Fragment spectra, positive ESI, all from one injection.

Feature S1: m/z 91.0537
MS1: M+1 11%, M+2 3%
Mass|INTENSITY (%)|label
41.039|44.1|C3H5+ (C4H2 lost)
41.048|5.7|
47.999|15.3|C4+•
50.015|100.0|C4H2+•
51.023|24.0|C4H3+ (C3H4 lost)
53.005|25.8|
53.996|16.6|
62.015|18.3|
65.038|95.2|C5H5+ (C2H2 lost)
Which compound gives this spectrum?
Composition C7H7+; not identified further. This scan alone may not settle the call. Confidence 0.94. RT = 178 s Energy setting: 20.

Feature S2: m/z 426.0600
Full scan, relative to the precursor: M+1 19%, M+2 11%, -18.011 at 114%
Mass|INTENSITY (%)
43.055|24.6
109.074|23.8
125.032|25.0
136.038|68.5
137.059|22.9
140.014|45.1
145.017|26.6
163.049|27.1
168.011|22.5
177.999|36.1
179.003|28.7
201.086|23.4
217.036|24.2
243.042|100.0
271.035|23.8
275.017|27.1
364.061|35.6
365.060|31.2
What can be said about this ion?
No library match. No confident formula. RT = 179 s Energy setting: 20.

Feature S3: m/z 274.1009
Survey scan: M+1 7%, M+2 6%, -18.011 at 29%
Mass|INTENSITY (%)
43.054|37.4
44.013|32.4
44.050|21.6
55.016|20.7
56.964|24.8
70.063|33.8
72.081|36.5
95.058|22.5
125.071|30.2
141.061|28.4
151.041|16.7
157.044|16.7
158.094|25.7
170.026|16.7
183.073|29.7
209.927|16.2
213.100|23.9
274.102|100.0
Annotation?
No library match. No confident formula. Fragments with one fitting formula: 72.081 C4H10N+, 44.050 C2H6N+, 43.054 C3H7+. RT = 179 s Energy setting: 20.

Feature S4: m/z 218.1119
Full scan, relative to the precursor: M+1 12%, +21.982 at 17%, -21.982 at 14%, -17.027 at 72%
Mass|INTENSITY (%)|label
41.038|27.4|C3H5+ (C5H11N3O4 lost)
43.017|76.6|C2H3O+ (C6H13N3O3 lost)
43.048|17.4|
44.049|25.9|C2H6N+ (C6H10N2O4 lost)
44.997|19.4|CHO2+ (C7H15N3O2 lost)
60.044|22.9|C2H6NO+ (C6H10N2O3 lost)
70.029|22.9|C3H4NO+ (C5H12N2O3 lost)
70.065|100.0|C4H8N+ (C4H8N2O4 lost)
71.048|23.9|C4H7O+ (C4H9N3O3 lost)
71.060|37.3|C3H7N2+ (C5H9NO4 lost)
113.069|23.4|C5H9N2O+ (C3H7NO3 lost)
115.039|23.4|
119.035|29.3|C7H5NO+•
136.059|25.9|C4H10NO4+ (C4H6N2 lost)
148.062|28.9|C8H8N2O+•
174.004|16.9|
176.055|26.4|
177.957|19.4|
Which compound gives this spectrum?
Tentatively Acetylcitrulline, CC(=O)NC(CCCNC(N)=O)C(=O)O (C8H15N3O4, [M+H]+). Confidence 0.56. RT = 179 s Energy setting: 20.
Candidates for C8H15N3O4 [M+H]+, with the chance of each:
Acetylcitrulline, CC(=O)NC(CCCNC(N)=O)C(=O)O (0.56)
other (0.44)

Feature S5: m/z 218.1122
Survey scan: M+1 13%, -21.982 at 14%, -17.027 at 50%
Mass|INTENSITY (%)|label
41.039|22.5|C3H5+ (C5H11N3O4 lost)
43.017|30.5|C2H3O+ (C6H13N3O3 lost)
43.054|42.8|C3H7+ (C5H9N3O4 lost)
45.033|25.0|C2H5O+ (C6H11N3O3 lost)
55.053|27.1|
70.065|100.0|C4H8N+ (C4H8N2O4 lost)
71.049|21.2|C4H7O+ (C4H9N3O3 lost)
71.059|66.1|C3H7N2+ (C5H9NO4 lost)
74.059|8.9|C3H8NO+ (C5H8N2O3 lost)
102.054|30.5|C4H8NO2+ (C4H8N2O2 lost)
114.053|37.7|
119.036|40.3|C7H5NO+•
127.085|9.7|C6H11N2O+ (C2H5NO3 lost)
131.079|19.5|
159.077|30.9|
172.059|20.8|C7H10NO4+ (CH6N2 lost)
184.072|15.7|
202.118|44.9|
What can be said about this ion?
Tentatively Acetylcitrulline, CC(=O)NC(CCCNC(N)=O)C(=O)O (C8H15N3O4, [M+H]+). This scan alone may not settle the call. Confidence 0.65. RT = 179 s Energy setting: 20.
Candidates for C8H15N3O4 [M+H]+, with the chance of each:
Acetylcitrulline, CC(=O)NC(CCCNC(N)=O)C(=O)O (0.65)
other (0.35)

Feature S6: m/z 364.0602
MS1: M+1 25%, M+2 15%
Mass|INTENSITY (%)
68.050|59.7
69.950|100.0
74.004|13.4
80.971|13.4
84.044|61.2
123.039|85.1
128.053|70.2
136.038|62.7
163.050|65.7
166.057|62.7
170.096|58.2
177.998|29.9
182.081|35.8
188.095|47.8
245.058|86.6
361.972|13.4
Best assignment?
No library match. No confident formula. Fragments with one fitting formula: 170.096 C12H12N+, 84.044 C4H6NO+. Commonly read as 84.044 (glutamate or glutamine fragment), though other structures fit. RT = 179 s Energy setting: 20.

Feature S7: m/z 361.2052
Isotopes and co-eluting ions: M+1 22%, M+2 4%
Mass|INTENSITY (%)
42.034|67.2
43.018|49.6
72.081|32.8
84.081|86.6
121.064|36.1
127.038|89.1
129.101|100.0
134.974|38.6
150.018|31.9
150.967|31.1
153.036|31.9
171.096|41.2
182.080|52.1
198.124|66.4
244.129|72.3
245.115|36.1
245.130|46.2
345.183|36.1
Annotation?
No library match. No confident formula. Fragments with one fitting formula: 127.038 C6H7O3+, 121.064 C8H9O+, 43.018 C2H3O+. RT = 179 s Energy setting: 20.

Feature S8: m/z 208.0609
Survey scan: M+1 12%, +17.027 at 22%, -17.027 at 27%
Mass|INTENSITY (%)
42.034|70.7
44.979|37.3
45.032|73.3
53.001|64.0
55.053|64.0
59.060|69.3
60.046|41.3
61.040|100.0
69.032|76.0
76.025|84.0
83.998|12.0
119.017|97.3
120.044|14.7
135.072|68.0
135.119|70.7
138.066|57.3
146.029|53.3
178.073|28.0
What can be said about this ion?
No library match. No confident formula. Fragments with one fitting formula: 59.060 C2H7N2+. RT = 179 s Energy setting: 20.

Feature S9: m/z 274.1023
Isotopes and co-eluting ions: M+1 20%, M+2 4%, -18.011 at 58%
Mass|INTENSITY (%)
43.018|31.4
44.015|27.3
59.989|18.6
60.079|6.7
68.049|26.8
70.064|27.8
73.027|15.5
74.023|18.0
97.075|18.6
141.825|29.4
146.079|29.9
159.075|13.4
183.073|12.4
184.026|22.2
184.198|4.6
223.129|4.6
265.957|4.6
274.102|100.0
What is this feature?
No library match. No confident formula. Fragments with one fitting formula: 159.075 C6H11N2O3+, 74.023 C2H4NO2+, 70.064 C4H8N+, 68.049 C4H6N+, 43.018 C2H3O+. Commonly read as 70.064 (proline immonium), though other structures fit. RT = 179 s Energy setting: 20.

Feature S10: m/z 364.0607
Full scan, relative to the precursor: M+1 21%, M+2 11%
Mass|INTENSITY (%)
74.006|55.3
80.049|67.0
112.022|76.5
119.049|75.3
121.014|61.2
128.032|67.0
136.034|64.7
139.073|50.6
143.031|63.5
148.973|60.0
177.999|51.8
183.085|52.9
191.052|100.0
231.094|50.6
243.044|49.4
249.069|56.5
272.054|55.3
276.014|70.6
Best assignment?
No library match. No confident formula. Fragments with one fitting formula: 80.049 C5H6N+. RT = 180 s Energy setting: 20.

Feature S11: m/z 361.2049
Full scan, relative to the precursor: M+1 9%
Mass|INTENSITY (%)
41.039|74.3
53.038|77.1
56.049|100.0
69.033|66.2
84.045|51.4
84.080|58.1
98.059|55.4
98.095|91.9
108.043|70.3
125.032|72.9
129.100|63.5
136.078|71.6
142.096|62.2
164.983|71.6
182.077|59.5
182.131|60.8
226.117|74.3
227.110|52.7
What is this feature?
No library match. No confident formula. Fragments with one fitting formula: 84.080 C5H10N+, 69.033 C4H5O+, 56.049 C3H6N+, 53.038 C4H5+, 41.039 C3H5+. Commonly read as 84.080 (lysine or pipecolate immonium), though other structures fit. RT = 180 s Energy setting: 20.

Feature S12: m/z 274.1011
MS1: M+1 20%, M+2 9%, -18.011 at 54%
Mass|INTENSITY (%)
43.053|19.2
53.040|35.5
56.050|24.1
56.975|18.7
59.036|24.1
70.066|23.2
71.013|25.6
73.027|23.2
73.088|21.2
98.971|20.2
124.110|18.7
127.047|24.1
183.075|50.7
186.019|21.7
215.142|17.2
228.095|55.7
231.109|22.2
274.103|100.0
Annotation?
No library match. No confident formula. Fragments with one fitting formula: 73.027 C3H5O2+, 43.053 C3H7+. RT = 180 s Energy setting: 20.

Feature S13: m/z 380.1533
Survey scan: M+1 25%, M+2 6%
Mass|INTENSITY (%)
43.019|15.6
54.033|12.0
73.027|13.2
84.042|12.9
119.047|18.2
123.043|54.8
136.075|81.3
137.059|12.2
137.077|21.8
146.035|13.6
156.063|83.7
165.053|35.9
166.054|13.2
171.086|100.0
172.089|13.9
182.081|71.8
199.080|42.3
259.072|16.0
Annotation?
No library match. No confident formula. Fragments with one fitting formula: 171.086 C6H11N4O2+, 137.059 C8H9O2+, 136.075 C8H10NO+, 123.043 C7H7O2+, 73.027 C3H5O2+. Commonly read as 136.075 (tyrosine immonium), though other structures fit. RT = 180 s Energy setting: 20.

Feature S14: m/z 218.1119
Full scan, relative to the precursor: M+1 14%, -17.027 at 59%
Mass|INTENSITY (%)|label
42.033|25.5|C2H4N+ (C6H12N2O4 lost)
43.018|34.0|C2H3O+ (C6H13N3O3 lost)
44.013|14.4|CH2NO+ (C7H14N2O3 lost)
44.054|30.9|
46.064|16.0|C2H8N+ (C6H8N2O4 lost)
70.065|100.0|C4H8N+ (C4H8N2O4 lost)
70.076|23.4|
71.049|36.2|C4H7O+ (C4H9N3O3 lost)
71.060|43.1|C3H7N2+ (C5H9NO4 lost)
113.070|26.1|C5H9N2O+ (C3H7NO3 lost)
119.036|39.9|C7H5NO+•
148.060|54.2|C5H10NO4+ (C3H6N2 lost)
175.830|4.8|
200.062|21.3|
202.119|18.6|
Annotation?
Ion formula probably C8H16N3O4+. Confidence 0.71. RT = 180 s Energy setting: 20.
Candidates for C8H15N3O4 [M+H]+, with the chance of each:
Acetylcitrulline, CC(=O)NC(CCCNC(N)=O)C(=O)O (0.30)
other (0.70)

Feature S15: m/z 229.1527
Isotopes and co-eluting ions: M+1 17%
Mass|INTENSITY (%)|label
58.065|20.8|C3H8N+ (C8H13NO3 lost)
59.072|3.7|
60.080|26.0|C3H10N+ (C8H11NO3 lost)
68.049|1.3|
70.065|33.4|C4H8N+ (C7H13NO3 lost)
114.053|3.3|
114.090|1.8|C6H12NO+ (C5H9NO2 lost)
124.074|2.9|C7H10NO+ (C4H11NO2 lost)
142.085|42.8|C7H12NO2+ (C4H9NO lost)
143.089|2.5|
170.081|2.2|C8H12NO3+ (C3H9N lost)
229.153|100.0|C11H21N2O3+ precursor
What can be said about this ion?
Tentatively Tmap, CC(C(=O)N1CCCC1C(=O)[O-])[N+](C)(C)C (C11H21N2O3, [M]+). Likely class: Carboxylic acids and derivatives. Confidence 0.70. RT = 180 s Energy setting: 20.
Candidates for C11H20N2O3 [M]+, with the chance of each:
Tmap, CC(C(=O)N1CCCC1C(=O)[O-])[N+](C)(C)C (0.70)
other (0.30)

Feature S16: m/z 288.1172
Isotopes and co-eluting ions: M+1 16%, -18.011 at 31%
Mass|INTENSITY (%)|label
57.019|10.3|
61.038|9.0|
69.034|8.9|
70.029|22.3|
70.065|100.0|C4H8N+
71.067|8.7|
74.023|12.7|C2H4NO2+
86.023|9.7|C3H4NO2+
86.059|8.3|C4H8NO+
112.037|8.9|
116.070|55.6|C5H10NO2+ (C6H8N2O4 lost)
117.080|12.7|
127.050|14.3|C5H7N2O2+ (C6H11NO4 lost)
145.058|17.5|
153.899|8.7|
173.054|9.6|C6H9N2O4+ (C5H9NO2 lost)
173.090|19.1|C7H13N2O3+ (C4H5NO3 lost)
224.104|9.6|
Which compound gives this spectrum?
Ion formula probably C11H18N3O6+. Confidence 0.54. RT = 180 s Energy setting: 20.
Candidates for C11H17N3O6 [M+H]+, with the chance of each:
Asp-Gly-Pro, NC(CC(=O)O)C(=O)NCC(=O)N1CCCC1C(=O)O (0.29)
Gly-Asp-Pro, NCC(=O)NC(CC(=O)O)C(=O)N1CCCC1C(=O)O (0.04)
other (0.67)

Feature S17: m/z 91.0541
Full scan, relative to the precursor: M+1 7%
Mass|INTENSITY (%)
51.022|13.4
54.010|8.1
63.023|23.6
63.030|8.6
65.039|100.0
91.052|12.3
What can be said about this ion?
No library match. No confident formula. Precursor loses C2H4 to 63.023. Fragments with one fitting formula: 65.039 C5H5+, 63.023 C5H3+. RT = 180 s Energy setting: 20.

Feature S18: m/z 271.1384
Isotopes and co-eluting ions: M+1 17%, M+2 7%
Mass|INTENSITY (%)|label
43.018|33.1|C2H3O+
43.054|74.0|C3H7+
44.050|100.0|C2H6N+
55.017|39.6|C3H3O+
57.033|57.8|C3H5O+
69.044|35.7|C3H5N2+
70.066|31.2|C4H8N+
74.023|73.4|C2H4NO2+ (C9H15N3O2 lost)
83.059|41.6|C4H7N2+ (C7H12N2O4 lost)
93.042|35.7|
116.069|33.1|C5H10NO2+ (C6H9N3O2 lost)
139.050|73.4|C6H7N2O2+ (C5H12N2O2 lost)
157.076|30.5|C10H9N2+ (CH10N2O4 lost)
166.097|41.6|C8H12N3O+ (C3H7NO3 lost)
227.062|31.8|
229.129|47.4|
230.130|33.8|
271.137|58.4|C11H19N4O4+ precursor
What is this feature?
Ion formula probably C11H19N4O4+. This scan alone may not settle the call. Confidence 0.77. RT = 180 s Energy setting: 20.

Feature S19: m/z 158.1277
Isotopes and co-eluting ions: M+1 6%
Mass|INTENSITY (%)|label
41.038|33.6|C3H5+ (C4H11N3O lost)
42.021|34.3|
43.053|32.1|
44.048|36.5|C2H6N+ (C5H10N2O lost)
57.044|35.0|C2H5N2+ (C5H11NO lost)
69.069|44.5|C5H9+ (C2H7N3O lost)
70.067|69.3|
71.049|100.0|C4H7O+ (C3H9N3 lost)
144.932|6.6|
Annotation?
Composition C7H16N3O+; not identified further. This scan alone may not settle the call. Confidence 0.91. RT = 180 s Energy setting: 20.

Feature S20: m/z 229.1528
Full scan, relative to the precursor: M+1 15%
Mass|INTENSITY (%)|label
44.050|1.9|C2H6N+ (C9H15NO3 lost)
58.065|16.7|C3H8N+ (C8H13NO3 lost)
59.073|2.8|
60.081|26.1|C3H10N+ (C8H11NO3 lost)
70.065|23.0|C4H8N+ (C7H13NO3 lost)
114.055|3.8|C5H8NO2+ (C6H13NO lost)
116.069|2.1|
124.075|3.2|C7H10NO+ (C4H11NO2 lost)
142.085|41.3|C7H12NO2+ (C4H9NO lost)
143.088|2.4|
170.079|1.9|C8H12NO3+ (C3H9N lost)
229.153|100.0|C11H21N2O3+ precursor
Identity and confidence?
Tentatively Tmap, CC(C(=O)N1CCCC1C(=O)[O-])[N+](C)(C)C (C11H21N2O3, [M]+). Confidence 0.70. RT = 181 s Energy setting: 20.
Candidates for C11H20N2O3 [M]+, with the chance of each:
Tmap, CC(C(=O)N1CCCC1C(=O)[O-])[N+](C)(C)C (0.70)
other (0.30)

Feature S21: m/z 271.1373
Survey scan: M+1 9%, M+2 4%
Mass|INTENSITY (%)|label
41.038|19.9|C3H5+
43.018|38.8|C2H3O+
43.054|76.2|C3H7+
44.050|59.2|
45.033|50.5|C2H5O+
54.009|20.9|
55.053|21.4|C4H7+
60.055|26.2|
69.045|27.7|C3H5N2+
70.065|100.0|C4H8N+
97.039|22.8|C4H5N2O+ (C7H14N2O3 lost)
107.010|21.9|C4HN3O+•
121.037|23.3|
141.084|31.5|
164.992|25.2|
166.096|56.8|C8H12N3O+ (C3H7NO3 lost)
184.090|21.4|
254.247|30.6|
What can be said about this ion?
Ion formula probably C11H19N4O4+. This scan alone may not settle the call. Confidence 0.80. RT = 181 s Energy setting: 20.

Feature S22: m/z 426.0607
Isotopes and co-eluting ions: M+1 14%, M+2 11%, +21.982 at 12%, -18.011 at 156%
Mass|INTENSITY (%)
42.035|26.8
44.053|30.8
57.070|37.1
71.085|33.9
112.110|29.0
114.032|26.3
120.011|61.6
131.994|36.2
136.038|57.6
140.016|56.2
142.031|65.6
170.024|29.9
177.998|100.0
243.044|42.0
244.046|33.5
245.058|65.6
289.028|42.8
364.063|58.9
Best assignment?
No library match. No confident formula. Fragments with one fitting formula: 71.085 C5H11+. RT = 181 s Energy setting: 20.

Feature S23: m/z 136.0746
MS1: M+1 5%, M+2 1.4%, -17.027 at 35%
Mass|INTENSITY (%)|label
50.014|63.0|C4H2+•
51.022|53.4|C4H3+ (C4H7NO lost)
55.017|53.4|C3H3O+ (C5H7N lost)
62.015|39.7|
65.039|38.4|C5H5+ (C3H5NO lost)
67.054|33.6|C5H7+ (C3H3NO lost)
68.049|23.3|C4H6N+ (C4H4O lost)
81.074|37.0|
91.053|100.0|C7H7+ (CH3NO lost)
92.056|55.5|
107.046|21.9|
120.053|65.8|
136.074|23.3|C8H10NO+ precursor
What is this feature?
Ion formula probably C8H10NO+. Confidence 0.55. RT = 181 s Energy setting: 20.

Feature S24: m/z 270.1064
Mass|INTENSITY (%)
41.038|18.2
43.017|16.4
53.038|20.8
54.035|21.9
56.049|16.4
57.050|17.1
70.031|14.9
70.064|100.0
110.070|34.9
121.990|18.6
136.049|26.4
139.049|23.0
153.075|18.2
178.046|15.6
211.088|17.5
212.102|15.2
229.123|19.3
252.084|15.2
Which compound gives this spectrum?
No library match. No confident formula. Fragments with one fitting formula: 153.075 C5H13O5+, 139.049 C6H7N2O2+, 56.049 C3H6N+, 53.038 C4H5+, 41.038 C3H5+. RT = 182 s Energy setting: 20.

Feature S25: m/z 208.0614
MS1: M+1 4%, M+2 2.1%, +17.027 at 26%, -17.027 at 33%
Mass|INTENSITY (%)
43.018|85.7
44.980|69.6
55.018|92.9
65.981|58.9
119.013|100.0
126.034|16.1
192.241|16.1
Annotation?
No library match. No confident formula. Fragments with one fitting formula: 55.018 C3H3O+, 43.018 C2H3O+. RT = 182 s Energy setting: 20.

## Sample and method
Sample origin: Homo sapiens
MS platform: Bruker TIMS tof MS
Extract: FASP residue (concentrate)
Material: urine
Run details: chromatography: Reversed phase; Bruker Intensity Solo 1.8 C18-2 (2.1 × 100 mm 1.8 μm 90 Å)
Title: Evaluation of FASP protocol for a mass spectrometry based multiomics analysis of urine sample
